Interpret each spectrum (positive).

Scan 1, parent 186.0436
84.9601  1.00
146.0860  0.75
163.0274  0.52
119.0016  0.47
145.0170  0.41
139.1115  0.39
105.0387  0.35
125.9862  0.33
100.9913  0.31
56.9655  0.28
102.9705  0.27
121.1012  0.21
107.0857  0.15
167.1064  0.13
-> Small ions: 107.0857 C8H11+. RT 1868 s.

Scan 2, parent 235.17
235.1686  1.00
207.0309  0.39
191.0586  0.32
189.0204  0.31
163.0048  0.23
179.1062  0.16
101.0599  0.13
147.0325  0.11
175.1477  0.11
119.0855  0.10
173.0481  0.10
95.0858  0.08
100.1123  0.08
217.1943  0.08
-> Small ions: 119.0855 C9H11+, 101.0599 C5H9O2+, 100.1123 C6H14N+, 95.0858 C7H11+. RT 1844 s.

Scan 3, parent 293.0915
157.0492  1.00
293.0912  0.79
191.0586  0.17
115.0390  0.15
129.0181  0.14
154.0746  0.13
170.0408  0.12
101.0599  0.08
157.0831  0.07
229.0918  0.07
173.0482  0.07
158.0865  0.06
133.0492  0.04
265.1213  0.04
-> Small ions: 157.0492 C7H9O4+, 129.0181 C5H5O4+, 115.0390 C5H7O3+, 101.0599 C5H9O2+. RT 1845 s.

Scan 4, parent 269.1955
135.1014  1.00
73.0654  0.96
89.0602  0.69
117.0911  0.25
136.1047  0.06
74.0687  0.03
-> The ion at 135.1014 would be the monomer if this is a proton-bound dimer. Small ions: 135.1014 C6H15O3+. RT 1867 s.

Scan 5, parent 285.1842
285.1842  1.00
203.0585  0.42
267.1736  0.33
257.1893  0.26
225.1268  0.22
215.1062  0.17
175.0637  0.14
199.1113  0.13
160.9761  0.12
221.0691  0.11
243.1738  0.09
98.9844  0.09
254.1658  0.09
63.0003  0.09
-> Unknown. RT 1837 s.

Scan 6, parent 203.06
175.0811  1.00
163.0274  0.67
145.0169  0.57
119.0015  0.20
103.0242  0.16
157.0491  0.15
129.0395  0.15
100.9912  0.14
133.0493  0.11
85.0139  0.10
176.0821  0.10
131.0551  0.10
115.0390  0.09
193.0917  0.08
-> No annotation. RT 1841 s.

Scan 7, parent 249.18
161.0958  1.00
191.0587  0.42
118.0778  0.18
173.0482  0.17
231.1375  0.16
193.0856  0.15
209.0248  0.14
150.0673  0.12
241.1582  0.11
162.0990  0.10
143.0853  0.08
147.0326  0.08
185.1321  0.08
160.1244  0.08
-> Not annotated. RT 1870 s.

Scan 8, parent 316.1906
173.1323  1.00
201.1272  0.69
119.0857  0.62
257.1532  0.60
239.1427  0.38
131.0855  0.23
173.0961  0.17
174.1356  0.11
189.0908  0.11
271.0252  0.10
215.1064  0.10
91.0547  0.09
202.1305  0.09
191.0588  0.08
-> Small ions: 173.1323 C13H17+, 131.0855 C10H11+, 119.0857 C9H11+. RT 1861 s.

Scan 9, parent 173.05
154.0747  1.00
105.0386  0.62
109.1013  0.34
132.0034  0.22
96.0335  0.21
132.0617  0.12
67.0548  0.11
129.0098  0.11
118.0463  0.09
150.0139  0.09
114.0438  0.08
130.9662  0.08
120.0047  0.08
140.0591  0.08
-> Not annotated. RT 1837 s.

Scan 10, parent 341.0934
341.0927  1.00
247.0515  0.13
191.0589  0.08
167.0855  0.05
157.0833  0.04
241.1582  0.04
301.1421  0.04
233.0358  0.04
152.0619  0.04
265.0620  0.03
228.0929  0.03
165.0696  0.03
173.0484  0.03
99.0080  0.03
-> Reads as calcium adduct ion (CaC14H21O7+). RT 1854 s.

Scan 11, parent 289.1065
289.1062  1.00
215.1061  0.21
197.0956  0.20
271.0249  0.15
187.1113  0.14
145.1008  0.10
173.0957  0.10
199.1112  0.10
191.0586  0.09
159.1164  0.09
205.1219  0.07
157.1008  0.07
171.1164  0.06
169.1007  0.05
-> Small ions: 171.1164 C13H15+, 169.1007 C13H13+, 159.1164 C12H15+, 157.1008 C12H13+, 145.1008 C11H13+. RT 1835 s.

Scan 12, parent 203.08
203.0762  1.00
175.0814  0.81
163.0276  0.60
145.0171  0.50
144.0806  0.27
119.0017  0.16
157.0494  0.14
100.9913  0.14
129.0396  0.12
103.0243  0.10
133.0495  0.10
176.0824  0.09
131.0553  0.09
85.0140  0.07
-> Small ions: 157.0494 C7H9O4+, 144.0806 C10H10N+, 133.0495 C5H9O4+. RT 1872 s.

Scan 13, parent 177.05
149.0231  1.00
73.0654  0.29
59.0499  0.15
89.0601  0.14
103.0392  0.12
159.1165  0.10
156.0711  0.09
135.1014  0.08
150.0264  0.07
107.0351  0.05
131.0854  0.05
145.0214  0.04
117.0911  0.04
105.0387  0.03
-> Small ions: 107.0351 C4H3N4+, 103.0392 C4H7O3+. RT 1838 s.

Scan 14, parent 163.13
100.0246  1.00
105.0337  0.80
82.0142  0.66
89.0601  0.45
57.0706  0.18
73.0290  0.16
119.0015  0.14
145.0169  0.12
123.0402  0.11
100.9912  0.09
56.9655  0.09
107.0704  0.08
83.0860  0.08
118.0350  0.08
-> Small ions: 89.0601 C4H9O2+. Possible markers: 89.0601 (polyethylene glycol unit). RT 1838 s.

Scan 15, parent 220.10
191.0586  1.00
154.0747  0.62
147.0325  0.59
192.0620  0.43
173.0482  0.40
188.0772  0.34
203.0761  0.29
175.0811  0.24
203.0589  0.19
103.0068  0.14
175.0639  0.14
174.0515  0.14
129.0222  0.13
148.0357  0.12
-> Reads as calcium adduct ion (CaC8H20O4+). RT 1836 s.

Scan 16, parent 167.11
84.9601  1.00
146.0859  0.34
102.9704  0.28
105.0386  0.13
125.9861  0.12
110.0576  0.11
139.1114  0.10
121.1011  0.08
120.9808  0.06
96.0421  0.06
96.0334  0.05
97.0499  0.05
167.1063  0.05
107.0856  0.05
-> Unknown. RT 1875 s.

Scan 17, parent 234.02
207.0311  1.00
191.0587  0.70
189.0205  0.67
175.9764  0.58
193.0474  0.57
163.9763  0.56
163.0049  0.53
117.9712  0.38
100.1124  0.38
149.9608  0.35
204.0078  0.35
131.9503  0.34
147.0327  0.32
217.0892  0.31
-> Reads as iron adduct ion (FeC7H14O5+). RT 1872 s.

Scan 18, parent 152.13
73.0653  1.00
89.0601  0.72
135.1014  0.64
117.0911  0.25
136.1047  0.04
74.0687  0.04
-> No confident match or formula. RT 1872 s.

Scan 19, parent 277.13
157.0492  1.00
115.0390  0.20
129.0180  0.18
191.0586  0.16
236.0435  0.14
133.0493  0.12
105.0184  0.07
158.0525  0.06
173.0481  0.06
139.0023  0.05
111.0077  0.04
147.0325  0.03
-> Small ions: 115.0390 C5H7O3+, 105.0184 C3H5O4+. RT 1842 s.

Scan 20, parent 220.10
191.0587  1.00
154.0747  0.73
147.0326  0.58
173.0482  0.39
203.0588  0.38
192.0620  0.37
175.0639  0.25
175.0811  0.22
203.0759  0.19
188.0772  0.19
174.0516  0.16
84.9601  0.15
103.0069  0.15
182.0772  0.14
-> Reads as calcium adduct ion (CaC8H20O4+). RT 1858 s.

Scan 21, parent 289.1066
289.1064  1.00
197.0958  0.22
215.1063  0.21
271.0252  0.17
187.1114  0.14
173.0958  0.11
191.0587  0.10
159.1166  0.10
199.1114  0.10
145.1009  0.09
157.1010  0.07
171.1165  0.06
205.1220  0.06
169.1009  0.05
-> Small ions: 171.1165 C13H15+, 169.1009 C13H13+, 159.1166 C12H15+, 157.1010 C12H13+, 145.1009 C11H13+. RT 1857 s.

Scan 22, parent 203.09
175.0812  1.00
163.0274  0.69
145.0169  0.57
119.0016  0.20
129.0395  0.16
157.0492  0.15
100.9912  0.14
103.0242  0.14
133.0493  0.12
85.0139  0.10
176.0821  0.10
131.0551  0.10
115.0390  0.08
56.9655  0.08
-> Small ions: 157.0492 C7H9O4+, 133.0493 C5H9O4+, 115.0390 C5H7O3+. RT 1856 s.

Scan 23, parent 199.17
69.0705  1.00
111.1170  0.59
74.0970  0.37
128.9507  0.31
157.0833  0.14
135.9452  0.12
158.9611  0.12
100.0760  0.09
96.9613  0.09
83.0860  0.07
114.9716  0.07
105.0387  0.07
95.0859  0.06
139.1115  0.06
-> Small ions: 139.1115 C9H15O+, 111.1170 C8H15+, 95.0859 C7H11+. RT 1855 s.

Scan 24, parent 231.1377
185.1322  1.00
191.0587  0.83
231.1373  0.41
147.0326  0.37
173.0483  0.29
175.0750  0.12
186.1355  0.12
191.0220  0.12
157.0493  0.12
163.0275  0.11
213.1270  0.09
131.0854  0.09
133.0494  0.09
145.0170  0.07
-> Small ions: 131.0854 C10H11+. RT 1855 s.

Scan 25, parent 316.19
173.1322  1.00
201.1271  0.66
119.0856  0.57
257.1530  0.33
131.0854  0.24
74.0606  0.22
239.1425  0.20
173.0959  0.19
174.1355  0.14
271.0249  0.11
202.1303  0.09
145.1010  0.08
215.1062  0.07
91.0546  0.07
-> Small ions: 173.1322 C13H17+, 145.1010 C11H13+, 131.0854 C10H11+, 119.0856 C9H11+, 91.0546 C7H7+. RT 1838 s.

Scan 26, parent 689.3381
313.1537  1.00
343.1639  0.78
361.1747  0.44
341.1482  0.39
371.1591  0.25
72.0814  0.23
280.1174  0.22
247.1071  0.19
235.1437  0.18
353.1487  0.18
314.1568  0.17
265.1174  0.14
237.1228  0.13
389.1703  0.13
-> Unknown. RT 1868 s.

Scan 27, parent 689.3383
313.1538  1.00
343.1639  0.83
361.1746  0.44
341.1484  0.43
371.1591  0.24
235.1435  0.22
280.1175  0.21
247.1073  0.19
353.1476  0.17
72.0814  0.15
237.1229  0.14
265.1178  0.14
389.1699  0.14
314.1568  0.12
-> Unassigned. RT 1847 s.

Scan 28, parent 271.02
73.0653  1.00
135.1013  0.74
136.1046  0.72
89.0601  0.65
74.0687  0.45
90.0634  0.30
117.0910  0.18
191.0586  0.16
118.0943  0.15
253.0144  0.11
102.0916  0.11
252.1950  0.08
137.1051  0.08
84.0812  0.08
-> Small ions: 89.0601 C4H9O2+. Possible markers: 89.0601 (polyethylene glycol unit). RT 1870 s.

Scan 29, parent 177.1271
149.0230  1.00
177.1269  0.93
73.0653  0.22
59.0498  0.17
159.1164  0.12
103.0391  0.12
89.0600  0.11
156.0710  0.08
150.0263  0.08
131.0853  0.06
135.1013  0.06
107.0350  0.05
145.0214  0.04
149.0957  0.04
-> Small ions: 159.1164 C12H15+, 131.0853 C10H11+. RT 1837 s.

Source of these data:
Organism: Aspergillus wentii
Acquired on: Q Exactive
Title: FAC-MS A terreus
Keywords: FAC-MS
